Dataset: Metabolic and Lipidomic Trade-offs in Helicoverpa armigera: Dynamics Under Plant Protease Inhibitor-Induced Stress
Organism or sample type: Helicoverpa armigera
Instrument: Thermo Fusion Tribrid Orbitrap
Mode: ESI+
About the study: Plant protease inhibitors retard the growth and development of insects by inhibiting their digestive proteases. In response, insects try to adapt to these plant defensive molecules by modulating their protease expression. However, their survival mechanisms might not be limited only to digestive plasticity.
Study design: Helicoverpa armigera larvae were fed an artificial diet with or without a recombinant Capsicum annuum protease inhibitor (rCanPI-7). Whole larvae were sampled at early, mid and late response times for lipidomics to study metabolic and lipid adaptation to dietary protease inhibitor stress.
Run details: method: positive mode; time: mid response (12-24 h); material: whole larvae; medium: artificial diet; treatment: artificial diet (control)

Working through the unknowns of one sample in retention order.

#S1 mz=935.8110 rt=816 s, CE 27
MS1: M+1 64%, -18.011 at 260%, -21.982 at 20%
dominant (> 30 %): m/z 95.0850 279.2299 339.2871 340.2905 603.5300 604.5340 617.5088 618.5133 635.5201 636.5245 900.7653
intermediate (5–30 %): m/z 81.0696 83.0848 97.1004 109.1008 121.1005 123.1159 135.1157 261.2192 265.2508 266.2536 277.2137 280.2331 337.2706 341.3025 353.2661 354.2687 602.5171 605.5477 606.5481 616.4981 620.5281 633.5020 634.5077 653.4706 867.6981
Ion formula probably C57H108NO8+. The selected precursor is its M+1 isotope peak.

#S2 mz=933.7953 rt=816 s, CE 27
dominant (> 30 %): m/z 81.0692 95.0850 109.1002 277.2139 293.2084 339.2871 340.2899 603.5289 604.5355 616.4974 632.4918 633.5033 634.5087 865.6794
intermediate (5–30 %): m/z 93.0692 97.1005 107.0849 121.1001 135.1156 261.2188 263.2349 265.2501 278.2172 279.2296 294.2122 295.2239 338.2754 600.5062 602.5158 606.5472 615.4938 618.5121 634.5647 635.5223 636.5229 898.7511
Composition C57H106NO8+; not identified further. The selected precursor is its M+1 isotope peak. The spectrum may be mixed.

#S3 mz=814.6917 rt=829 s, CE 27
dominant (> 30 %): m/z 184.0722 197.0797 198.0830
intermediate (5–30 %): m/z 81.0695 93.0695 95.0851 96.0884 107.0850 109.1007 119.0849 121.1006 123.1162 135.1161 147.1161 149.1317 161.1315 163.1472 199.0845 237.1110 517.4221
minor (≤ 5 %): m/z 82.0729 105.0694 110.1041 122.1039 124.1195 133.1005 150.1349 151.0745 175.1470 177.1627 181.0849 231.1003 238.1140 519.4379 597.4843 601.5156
By mass alone: 163.1472 C12H19+, 161.1315 C12H17+, 149.1317 C11H17+, 147.1161 C11H15+, 135.1161 C10H15+, 123.1162 C9H15+, 121.1006 C9H13+, 119.0849 C9H11+, 109.1007 C8H13+, 107.0850 C8H11+, 95.0851 C7H11+, 93.0695 C7H9+, 81.0695 C6H9+. No confident formula. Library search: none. The spectrum may be mixed.

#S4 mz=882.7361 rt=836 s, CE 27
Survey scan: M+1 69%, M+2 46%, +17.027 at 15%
dominant (> 30 %): m/z 197.0796 [C10H13O4+ (piece *Cc1c(C)c(O)c(OC)c(OC)c1O)]
intermediate (5–30 %): m/z 81.0695 [C6H9+] 95.0851 [C7H11+] 109.1006 [C8H13+] 121.1006 [C9H13+] 123.1161 [C9H15+ (piece *C=C(C)CCC=C(C)C)] 149.1315 [C11H17+]
minor (≤ 5 %): m/z 79.0538 93.0696 98.0783 105.0693 107.0849 119.0848 133.1004 135.1160 [C10H15+] 137.1316 147.1158 151.0743 154.0614 159.1160 161.1314 163.1473 169.0849 175.1469 177.1629 182.0561 187.1467 189.1625 201.1629 203.1783 237.1108 273.1830 319.2222 585.4745 600.4630 640.4948
Likely Ubiquinol, COc1c(O)c(C)c(CC=C(C)CCC=C(C)CCC=C(C)CCC=C(C)CCC=C(C)CCC=C(C)CCC=C(C)CCC=C(C)CCC=C(C)CCC=C(C)C)c(O)c1OC (C59H92O4, [M+NH4]+). Likely class: Prenol lipids. (p = 0.72).
Structure candidates for C59H92O4 [M+NH4]+, most likely first: Ubiquinol, COc1c(O)c(C)c(CC=C(C)CCC=C(C)CCC=C(C)CCC=C(C)CCC=C(C)CCC=C(C)CCC=C(C)CCC=C(C)CCC=C(C)CCC=C(C)C)c(O)c1OC (0.72); none of these (0.28)

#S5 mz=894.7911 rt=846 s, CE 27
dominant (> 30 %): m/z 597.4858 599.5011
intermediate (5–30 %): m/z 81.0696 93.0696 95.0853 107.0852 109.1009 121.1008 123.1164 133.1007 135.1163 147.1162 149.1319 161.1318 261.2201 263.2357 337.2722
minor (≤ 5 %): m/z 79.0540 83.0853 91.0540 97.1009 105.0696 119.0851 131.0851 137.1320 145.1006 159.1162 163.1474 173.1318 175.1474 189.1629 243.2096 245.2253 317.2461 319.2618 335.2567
By mass alone: 161.1318 C12H17+, 149.1319 C11H17+, 147.1162 C11H15+, 135.1163 C10H15+, 133.1007 C10H13+, 123.1164 C9H15+, 121.1008 C9H13+, 109.1009 C8H13+, 107.0852 C8H11+, 95.0853 C7H11+, 93.0696 C7H9+, 81.0696 C6H9+. No confident formula. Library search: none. The spectrum may be mixed.

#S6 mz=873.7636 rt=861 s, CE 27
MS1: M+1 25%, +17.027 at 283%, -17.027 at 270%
dominant (> 30 %): m/z 574.4871 575.4908 576.4945 [C36H66NO4+] 600.4994 601.5065 602.5099 [C38H68NO4+]
intermediate (5–30 %): m/z 81.0695 [C6H9+] 82.0728 83.0851 [C6H11+] 93.0695 [C7H9+] 95.0851 [C7H11+] 96.0884 97.1007 [C7H13+] 107.0849 [C8H11+] 109.1006 [C8H13+] 110.1039 121.1005 [C9H13+] 122.1039 123.1162 [C9H15+] 133.1003 [C10H13+] 135.1160 [C10H15+] 136.1194 137.1319 [C10H17+] 149.1317 [C11H17+] 262.2231 263.2368 264.2386 573.4810 [C32H65N2O6+] 577.5072 578.5088 598.4888 599.4916 603.5209 604.5246 [C38H70NO4+]
minor (≤ 5 %): m/z 147.1160 [C11H15+] 161.1314 [C12H17+]
Composition C54H101N2O6+; not identified further. This ion alone may not settle the call. (p = 0.96)

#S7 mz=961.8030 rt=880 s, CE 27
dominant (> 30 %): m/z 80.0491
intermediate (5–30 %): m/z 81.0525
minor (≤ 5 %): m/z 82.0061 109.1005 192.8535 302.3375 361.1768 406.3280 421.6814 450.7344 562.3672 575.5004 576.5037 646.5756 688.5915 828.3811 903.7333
Ion formula probably C62H106NO6+. The selected precursor is its M+1 isotope peak. (p = 0.71)

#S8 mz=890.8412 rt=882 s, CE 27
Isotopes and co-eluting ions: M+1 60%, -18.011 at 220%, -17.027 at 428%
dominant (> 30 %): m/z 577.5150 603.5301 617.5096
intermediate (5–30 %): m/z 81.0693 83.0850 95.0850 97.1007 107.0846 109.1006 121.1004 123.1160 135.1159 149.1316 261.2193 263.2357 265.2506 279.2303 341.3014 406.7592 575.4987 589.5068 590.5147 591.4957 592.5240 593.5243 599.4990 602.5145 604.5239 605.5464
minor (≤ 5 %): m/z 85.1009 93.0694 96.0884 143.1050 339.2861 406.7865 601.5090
By mass alone: 149.1316 C11H17+, 135.1159 C10H15+, 123.1160 C9H15+, 121.1004 C9H13+, 109.1006 C8H13+, 107.0846 C8H11+, 97.1007 C7H13+, 95.0850 C7H11+, 83.0850 C6H11+, 81.0693 C6H9+. No confident formula. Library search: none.

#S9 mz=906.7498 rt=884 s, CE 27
dominant (> 30 %): m/z 906.7451 [C56H101NNaO6+ precursor]
intermediate (5–30 %): m/z 591.5300 601.5125 [C37H70NaO4+] 619.5251 624.4962 [C40H66NO4+] 625.5003 [C38H68NNaO4+•] 626.5067 [C38H69NNaO4+]
minor (≤ 5 %): m/z 75.1091 81.0692 [C6H9+] 83.0849 [C6H11+] 95.0848 [C7H11+] 109.1004 [C8H13+] 121.1002 [C9H13+] 137.1315 [C10H17+] 156.9484 322.9461 406.3115 406.3487 593.5461 600.5010 602.5112 [C38H68NO4+] 604.5253 607.5261 622.4858 623.4911 642.4089 727.3370 740.0782
Ion formula probably C56H101NNaO6+. This ion alone may not settle the call. (p = 0.81)

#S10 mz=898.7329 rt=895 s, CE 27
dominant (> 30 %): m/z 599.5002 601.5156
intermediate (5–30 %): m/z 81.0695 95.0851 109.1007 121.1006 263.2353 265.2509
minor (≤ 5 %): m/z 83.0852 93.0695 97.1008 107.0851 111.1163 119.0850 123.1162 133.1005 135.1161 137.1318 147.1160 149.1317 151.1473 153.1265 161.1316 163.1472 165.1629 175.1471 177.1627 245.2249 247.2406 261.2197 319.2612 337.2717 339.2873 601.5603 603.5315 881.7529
By mass alone: 121.1006 C9H13+, 109.1007 C8H13+, 95.0851 C7H11+, 81.0695 C6H9+. No confident formula. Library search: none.

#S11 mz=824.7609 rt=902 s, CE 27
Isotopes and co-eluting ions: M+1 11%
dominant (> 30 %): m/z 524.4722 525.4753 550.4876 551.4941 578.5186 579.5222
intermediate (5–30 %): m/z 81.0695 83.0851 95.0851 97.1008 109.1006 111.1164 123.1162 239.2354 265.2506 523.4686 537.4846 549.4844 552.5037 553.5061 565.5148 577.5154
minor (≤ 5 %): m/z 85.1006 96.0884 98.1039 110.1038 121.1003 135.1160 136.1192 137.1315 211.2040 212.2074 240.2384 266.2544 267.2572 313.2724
Ion formula probably C51H100NO6+. The selected precursor is its M+2 isotope peak.

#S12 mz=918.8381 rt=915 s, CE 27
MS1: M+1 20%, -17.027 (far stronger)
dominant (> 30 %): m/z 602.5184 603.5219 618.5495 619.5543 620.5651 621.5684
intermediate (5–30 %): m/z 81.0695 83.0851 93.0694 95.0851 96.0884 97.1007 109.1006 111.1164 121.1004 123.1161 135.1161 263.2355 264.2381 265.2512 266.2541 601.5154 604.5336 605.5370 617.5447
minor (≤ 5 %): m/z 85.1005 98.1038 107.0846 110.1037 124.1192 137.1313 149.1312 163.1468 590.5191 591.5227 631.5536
Composition C58H110NO6+; not identified further. The selected precursor is its M+2 isotope peak.

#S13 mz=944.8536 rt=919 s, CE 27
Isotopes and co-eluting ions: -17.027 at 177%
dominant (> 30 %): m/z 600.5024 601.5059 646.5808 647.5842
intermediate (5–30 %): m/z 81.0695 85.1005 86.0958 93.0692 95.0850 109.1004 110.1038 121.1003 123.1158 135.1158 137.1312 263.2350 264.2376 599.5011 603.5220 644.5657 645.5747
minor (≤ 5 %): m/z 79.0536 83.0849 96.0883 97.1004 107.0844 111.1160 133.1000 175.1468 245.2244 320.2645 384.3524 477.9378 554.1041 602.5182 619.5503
Composition C60H112NO6+; not identified further. The selected precursor is its M+2 isotope peak.

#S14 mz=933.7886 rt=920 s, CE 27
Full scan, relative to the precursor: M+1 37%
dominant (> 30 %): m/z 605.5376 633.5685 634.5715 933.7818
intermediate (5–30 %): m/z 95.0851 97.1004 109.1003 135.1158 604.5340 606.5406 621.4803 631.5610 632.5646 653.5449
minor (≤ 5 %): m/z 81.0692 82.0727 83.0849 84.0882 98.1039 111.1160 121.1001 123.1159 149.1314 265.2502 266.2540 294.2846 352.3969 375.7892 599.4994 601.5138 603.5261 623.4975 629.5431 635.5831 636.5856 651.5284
Ion formula probably C59H106NaO6+.

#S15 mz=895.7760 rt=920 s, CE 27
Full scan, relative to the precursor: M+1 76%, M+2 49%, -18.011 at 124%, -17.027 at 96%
dominant (> 30 %): m/z 895.7664 [C56H104NaO6+ precursor]
intermediate (5–30 %): m/z 591.5309 613.5123 [C38H70NaO4+] 625.5126 [C39H70NaO4+]
minor (≤ 5 %): m/z 95.0847 [C7H11+] 145.0901 180.8069 196.8845 252.2188 374.4481 594.5380 597.4802 [C37H66NaO4+] 599.4982 603.5302 611.4934 615.5292 639.5285 [C40H72NaO4+] 680.1130
Ion formula probably C56H104NaO6+.

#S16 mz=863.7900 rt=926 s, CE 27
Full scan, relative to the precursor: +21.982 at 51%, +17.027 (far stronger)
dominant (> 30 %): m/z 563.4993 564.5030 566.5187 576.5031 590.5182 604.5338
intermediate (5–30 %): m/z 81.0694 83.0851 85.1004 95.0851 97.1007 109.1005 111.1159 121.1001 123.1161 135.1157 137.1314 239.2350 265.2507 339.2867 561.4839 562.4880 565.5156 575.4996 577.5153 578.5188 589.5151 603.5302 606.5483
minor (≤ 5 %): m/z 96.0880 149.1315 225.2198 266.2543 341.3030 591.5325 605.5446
Composition C54H104NO6+; not identified further. The selected precursor is its M+1 isotope peak.
